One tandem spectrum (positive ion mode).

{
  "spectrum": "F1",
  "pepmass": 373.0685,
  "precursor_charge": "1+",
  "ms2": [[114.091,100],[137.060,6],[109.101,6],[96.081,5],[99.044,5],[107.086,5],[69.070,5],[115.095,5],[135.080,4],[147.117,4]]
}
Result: Small ions: 109.101 C8H13+, 96.081 C6H10N+. tR 179 s.

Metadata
Sample origin: Euphorbiaceae
MS platform: Q-Exactive Plus
Preparation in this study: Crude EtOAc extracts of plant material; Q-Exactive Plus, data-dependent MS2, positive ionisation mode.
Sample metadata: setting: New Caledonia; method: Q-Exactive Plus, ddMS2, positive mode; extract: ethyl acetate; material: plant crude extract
Project: New Caledonian Euphorbiaceae part1
Keywords: euphorbiaceae, new-caledonia
